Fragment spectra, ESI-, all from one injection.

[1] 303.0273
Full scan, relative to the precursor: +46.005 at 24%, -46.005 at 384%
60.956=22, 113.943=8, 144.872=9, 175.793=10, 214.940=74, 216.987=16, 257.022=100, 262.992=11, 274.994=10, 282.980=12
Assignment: Likely inorganic or metal-containing ion. Confidence 0.65. Elutes at 19.4 min.

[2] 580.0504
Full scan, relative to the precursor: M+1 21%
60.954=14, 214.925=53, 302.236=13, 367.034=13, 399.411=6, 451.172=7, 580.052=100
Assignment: Likely inorganic or metal-containing ion. Confidence 0.80. Elutes at 19.4 min.

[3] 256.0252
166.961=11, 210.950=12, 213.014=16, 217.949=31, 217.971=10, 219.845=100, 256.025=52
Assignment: Likely inorganic or metal-containing ion. Confidence 0.80. Elutes at 19.5 min.

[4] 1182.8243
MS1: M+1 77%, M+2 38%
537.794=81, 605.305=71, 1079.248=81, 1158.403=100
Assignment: Best ion formula, uncertain: C62H108N11O11-. Another ion of the same compound would help confirm this. Much of the strong signal is not assigned to this ion. Elutes at 19.6 min.

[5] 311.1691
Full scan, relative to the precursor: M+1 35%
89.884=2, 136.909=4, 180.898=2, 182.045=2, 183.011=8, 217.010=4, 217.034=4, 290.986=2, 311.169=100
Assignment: Ion C17H27O3S-, likely [M-H]- of C17H28O3S; structure open. Elutes at 19.7 min.

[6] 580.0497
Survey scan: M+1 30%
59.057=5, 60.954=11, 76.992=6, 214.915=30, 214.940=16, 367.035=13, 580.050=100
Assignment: Likely inorganic or metal-containing ion. Confidence 0.80. Elutes at 19.9 min.

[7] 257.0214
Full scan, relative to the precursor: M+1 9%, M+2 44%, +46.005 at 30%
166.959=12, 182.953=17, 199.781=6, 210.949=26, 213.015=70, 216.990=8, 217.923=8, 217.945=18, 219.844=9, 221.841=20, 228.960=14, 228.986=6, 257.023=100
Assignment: Reads as nickel adduct ion (NiC6H16N2O3Cl-). Confidence 0.73. Elutes at 19.9 min.

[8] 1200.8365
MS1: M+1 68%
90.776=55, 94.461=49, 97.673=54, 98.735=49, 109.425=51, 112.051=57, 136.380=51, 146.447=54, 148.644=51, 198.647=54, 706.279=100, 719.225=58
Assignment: Best ion formula, uncertain: C62H110N11O12-. This scan alone may not settle the call. Much of the strong signal is not assigned to this ion. Elutes at 19.9 min.

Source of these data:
Species: Mus musculus
MS platform: Thermo Q Exactive HF-X Orbitrap
Study design: Mice carrying the p53 K316P mutation, which shifts p53 toward the cytoplasm, show higher liver lipid levels. Liver lipidomics compared four wild type and four K316P mutant mice to probe the mechanism.
Extract: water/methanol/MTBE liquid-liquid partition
Material: liver
Strain: C57BL/6J
Genotype: p53 K316P mutant
Method: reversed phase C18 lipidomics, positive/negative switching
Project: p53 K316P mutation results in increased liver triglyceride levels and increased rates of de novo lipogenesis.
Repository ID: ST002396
